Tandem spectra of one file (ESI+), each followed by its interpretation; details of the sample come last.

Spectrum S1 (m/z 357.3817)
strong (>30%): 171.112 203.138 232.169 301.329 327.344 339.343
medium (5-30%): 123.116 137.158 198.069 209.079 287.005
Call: Small ions: 123.116 C9H15+. Formula: undetermined. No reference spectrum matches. RT = 2391 s

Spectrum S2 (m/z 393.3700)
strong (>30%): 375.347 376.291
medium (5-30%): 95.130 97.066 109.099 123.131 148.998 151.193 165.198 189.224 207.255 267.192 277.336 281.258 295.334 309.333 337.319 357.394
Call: Best ion formula, uncertain: C26H49O2+. This spectrum alone may not be enough to confirm it. Some main peaks are unassigned, so the spectrum may be mixed. RT = 2403 s

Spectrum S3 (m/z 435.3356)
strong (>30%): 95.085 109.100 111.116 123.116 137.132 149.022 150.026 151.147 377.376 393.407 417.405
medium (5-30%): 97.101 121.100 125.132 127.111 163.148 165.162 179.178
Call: Small ions: 165.162 C12H21+, 163.148 C12H19+, 151.147 C11H19+, 137.132 C10H17+, 127.111 C8H15O+, 125.132 C9H17+, 123.116 C9H15+, 121.100 C9H13+, 111.116 C8H15+, 109.100 C8H13+, 97.101 C7H13+, 95.085 C7H11+. Formula: undetermined. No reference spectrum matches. RT = 2409 s

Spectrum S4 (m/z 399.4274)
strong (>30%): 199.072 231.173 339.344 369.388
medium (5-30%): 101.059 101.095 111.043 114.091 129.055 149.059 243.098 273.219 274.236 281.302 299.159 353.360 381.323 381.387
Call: Small ions: 129.055 C6H9O3+, 114.091 C6H12NO+, 111.043 C6H7O2+, 101.095 C6H13O+, 101.059 C5H9O2+. Formula: undetermined. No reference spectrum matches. RT = 2416 s

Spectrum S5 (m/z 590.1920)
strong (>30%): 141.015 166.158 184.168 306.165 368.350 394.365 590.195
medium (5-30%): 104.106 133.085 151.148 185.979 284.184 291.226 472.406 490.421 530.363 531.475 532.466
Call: Small ions: 166.158 C11H20N+, 104.106 C5H14NO+. Often a marker: 104.106 (choline); isomers are possible. Formula: undetermined. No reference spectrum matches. RT = 2417 s

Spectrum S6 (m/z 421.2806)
strong (>30%): 251.081 [C15H11N2O2+] 308.151 [C19H20N2O2+•] 309.159 [C19H21N2O2+] 350.197 [C22H26N2O2+•] 421.283 [C27H37N2O2+ (precursor)]
medium (5-30%): 321.158 [C20H21N2O2+] 322.162 351.204 [C22H27N2O2+ (loss of C5H10)] 376.258
weak (<5%): 109.101 123.116 136.075 [C8H10NO+] 239.080 403.272 [C27H35N2O+ (loss of H2O)]
Call: Ion C27H37N2O2+, likely [M+H]+ of C27H36N2O2; structure open. Likely class: Anthracenes. RT = 2420 s.
Possible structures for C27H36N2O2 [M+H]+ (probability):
CCCCCCCCNc1ccc(NCCCCC)c2c1C(=O)c1ccccc1C2=O (in silico): 0.16
CCCCC(CC)CNc1ccc(NCCC(C)C)c2c1C(=O)c1ccccc1C2=O: 0.12
none of these: 0.72

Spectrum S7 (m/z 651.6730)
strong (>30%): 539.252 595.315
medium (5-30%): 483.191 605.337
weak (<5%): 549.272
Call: The ion is C42H87N2O2+. This scan alone may not settle the call. Some main peaks are unassigned, so the spectrum may be mixed. RT = 2426 s

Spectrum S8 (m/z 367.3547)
strong (>30%): 95.085 [C7H11+] 97.101 [C7H13+] 109.101 [C8H13+] 111.116 [C8H15+] 123.116 [C9H15+] 137.132 [C10H17+] 269.302 311.163 322.308 339.231 349.214 349.345 [C24H45O+ (loss of H2O)]
medium (5-30%): 125.132 [C9H17+] 149.132 [C11H17+] 151.147 [C11H19+] 163.148 [C12H19+] 197.059 268.300
Call: Ion C24H47O2+, likely [M+H]+ of C24H46O2; structure open. RT = 2432 s

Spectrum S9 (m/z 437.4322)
strong (>30%): 95.085 [C7H11+] 97.100 [C7H13+] 109.101 [C8H13+] 111.116 [C8H15+] 123.116 [C9H15+] 125.132 [C9H17+] 137.132 [C10H17+] 151.147 [C11H19+]
medium (5-30%): 127.111 [C8H15O+] 139.148 [C10H19+] 149.132 [C11H17+] 165.163 [C12H21+] 177.163 [C13H21+] 179.178 [C13H23+] 191.178 [C14H23+] 193.194 [C14H25+] 233.225 [C17H29+] 381.290
Call: Ion C29H57O2+, likely [M+H]+ of C29H56O2; structure open. RT = 2435 s

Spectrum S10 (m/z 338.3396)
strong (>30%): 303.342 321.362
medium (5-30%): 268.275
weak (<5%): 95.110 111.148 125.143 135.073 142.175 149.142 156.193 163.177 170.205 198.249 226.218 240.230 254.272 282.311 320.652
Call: The ion is C22H44NO+. This scan alone may not settle the call. Some main peaks are unassigned, so the spectrum may be mixed. RT = 2442 s

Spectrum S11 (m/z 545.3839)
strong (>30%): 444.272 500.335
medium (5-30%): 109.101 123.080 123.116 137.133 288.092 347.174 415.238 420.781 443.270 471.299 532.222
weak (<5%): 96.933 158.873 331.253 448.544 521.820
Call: Small ions: 123.116 C9H15+, 123.080 C8H11O+, 109.101 C8H13+. Formula: undetermined. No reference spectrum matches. RT = 2448 s

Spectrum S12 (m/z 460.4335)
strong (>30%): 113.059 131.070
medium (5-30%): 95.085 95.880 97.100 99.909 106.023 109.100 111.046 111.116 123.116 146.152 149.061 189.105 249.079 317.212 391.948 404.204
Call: Candidate ion formulas, none certain: C27H58NO4+ (48% of fragment height). Under C27H58NO4+: main product ions: 146.152 C8H20NO+, 131.070 C6H11O3+, 123.116 C9H15+, 113.059 C6H9O2+, 111.116 C8H15+, 109.100 C8H13+, 97.100 C7H13+, 95.085 C7H11+. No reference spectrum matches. RT = 2455 s

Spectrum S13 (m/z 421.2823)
strong (>30%): 309.158 [C19H21N2O2+] 350.197 [C22H26N2O2+•] 421.283 [C27H37N2O2+ (precursor)]
medium (5-30%): 136.075 [C8H10NO+] 251.080 [C15H11N2O2+] 308.151 [C19H20N2O2+•] 321.158 [C20H21N2O2+] 322.162 376.258
weak (<5%): 109.101 123.116 238.073 351.204 [C22H27N2O2+ (loss of C5H10)] 403.273 [C27H35N2O+ (loss of H2O)]
Call: [M+H]+ of C27H36N2O2; a weak lead is 1-(2-ethylhexylamino)-4-(pentylamino)anthracene-9,10-dione, CCCCCNc1ccc(NCC(CC)CCCC)c2c1C(=O)c1ccccc1C2=O or something close to it. Likely class: Anthracenes. RT = 2477 s.
Possible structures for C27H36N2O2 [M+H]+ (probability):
CCCCCCCCNc1ccc(NCCCCC)c2c1C(=O)c1ccccc1C2=O (in silico): 0.14
1-(2-ethylhexylamino)-4-(pentylamino)anthracene-9,10-dione, CCCCCNc1ccc(NCC(CC)CCCC)c2c1C(=O)c1ccccc1C2=O: 0.06
CCCCC(CC)CNc1ccc(NCCC(C)C)c2c1C(=O)c1ccccc1C2=O: 0.04
none of these: 0.76

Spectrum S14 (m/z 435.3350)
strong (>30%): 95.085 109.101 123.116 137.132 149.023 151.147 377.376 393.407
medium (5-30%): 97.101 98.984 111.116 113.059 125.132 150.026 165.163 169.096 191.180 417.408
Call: Small ions: 169.096 C8H13N2O2+, 165.163 C12H21+, 151.147 C11H19+, 137.132 C10H17+, 125.132 C9H17+, 123.116 C9H15+, 113.059 C6H9O2+, 111.116 C8H15+, 109.101 C8H13+, 97.101 C7H13+, 95.085 C7H11+. Formula: undetermined. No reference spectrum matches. RT = 2481 s

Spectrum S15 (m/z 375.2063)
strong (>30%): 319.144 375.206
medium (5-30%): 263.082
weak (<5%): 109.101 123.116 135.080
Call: Losses from the precursor: C4H8 to 319.144. Candidate ion formulas, none certain: C22H32O3P+ (96% of fragment height); C23H32ClO2+ (96% of fragment height). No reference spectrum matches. RT = 2488 s

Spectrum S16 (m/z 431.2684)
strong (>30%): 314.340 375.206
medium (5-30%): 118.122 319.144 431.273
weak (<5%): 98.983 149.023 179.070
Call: Losses from the precursor: C4H8 to 375.206. Small ions: 118.122 C6H16NO+. Formula: undetermined. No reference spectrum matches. RT = 2489 s

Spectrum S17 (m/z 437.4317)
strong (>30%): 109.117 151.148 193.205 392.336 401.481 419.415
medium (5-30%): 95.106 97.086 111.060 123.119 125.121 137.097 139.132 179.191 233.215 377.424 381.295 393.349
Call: The ion is C29H57O2+. This scan alone may not settle the call. Some main peaks are unassigned, so the spectrum may be mixed. RT = 2495 s

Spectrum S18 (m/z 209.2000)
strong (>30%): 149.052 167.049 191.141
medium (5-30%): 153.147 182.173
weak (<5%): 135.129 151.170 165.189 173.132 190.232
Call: The ion is C13H25N2+. This scan alone may not settle the call. Some main peaks are unassigned, so the spectrum may be mixed. RT = 2496 s

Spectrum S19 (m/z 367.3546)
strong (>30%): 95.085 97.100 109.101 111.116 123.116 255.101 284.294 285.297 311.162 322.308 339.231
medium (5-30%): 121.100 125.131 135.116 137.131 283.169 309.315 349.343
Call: Ion C24H47O2+, likely [M+H]+ of C24H46O2; structure open. RT = 2526 s

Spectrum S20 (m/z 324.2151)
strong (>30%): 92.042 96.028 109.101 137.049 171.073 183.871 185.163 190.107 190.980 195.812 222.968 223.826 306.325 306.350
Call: Best ion formula, uncertain: C18H30NO4+. RT = 2533 s

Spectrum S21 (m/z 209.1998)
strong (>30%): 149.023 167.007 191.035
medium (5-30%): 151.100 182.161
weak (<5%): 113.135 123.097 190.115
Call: The ion is C13H25N2+. This scan alone may not settle the call. Some main peaks are unassigned, so the spectrum may be mixed. RT = 2558 s

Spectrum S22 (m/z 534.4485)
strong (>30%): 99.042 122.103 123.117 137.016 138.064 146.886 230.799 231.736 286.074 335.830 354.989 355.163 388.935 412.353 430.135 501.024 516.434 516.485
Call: Best ion formula, uncertain: C33H60NO4+. RT = 2568 s

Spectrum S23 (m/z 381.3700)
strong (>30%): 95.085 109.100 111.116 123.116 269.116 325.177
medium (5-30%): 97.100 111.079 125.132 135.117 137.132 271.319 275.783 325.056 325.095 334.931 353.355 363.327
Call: Small ions: 137.132 C10H17+, 125.132 C9H17+, 123.116 C9H15+, 111.116 C8H15+, 109.100 C8H13+, 97.100 C7H13+, 95.085 C7H11+. Formula: undetermined. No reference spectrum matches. RT = 2584 s

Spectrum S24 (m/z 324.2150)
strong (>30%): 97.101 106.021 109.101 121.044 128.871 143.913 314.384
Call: Best ion formula, uncertain: C18H30NO4+. RT = 2599 s

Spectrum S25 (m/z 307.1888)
strong (>30%): 149.023 [C8H5O3+]
medium (5-30%): 123.116 [C9H15+] 251.045
weak (<5%): 95.904 109.101 138.062 287.101 307.185
Call: Ion C18H27O4+, likely [M+H]+ of C18H26O4; structure open. Likely class: Benzene and substituted derivatives. RT = 2604 s.
Possible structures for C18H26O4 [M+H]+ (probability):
Dipentyl phthalate, CCCCCOC(=O)c1ccccc1C(=O)OCCCCC: 0.30
Diisopentyl phthalate, CC(C)CCOC(=O)c1ccccc1C(=O)OCCC(C)C: 0.04
1-O-butyl 2-O-hexyl benzene-1,2-dicarboxylate, CCCCCCOC(=O)c1ccccc1C(=O)OCCCC: 0.03
none of these: 0.63

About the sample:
Organism or sample type: Homo sapiens
MS platform: LTQ Orbitrap Velos
Extract: MPLEx chloroform phase (lipids)
Method: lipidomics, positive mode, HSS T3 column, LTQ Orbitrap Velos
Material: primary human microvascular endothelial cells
Time: 48 h
Treatment: icMERS-CoV infection
Project: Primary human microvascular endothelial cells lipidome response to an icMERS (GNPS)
Tags: omics, lipidomics, MERS-CoV
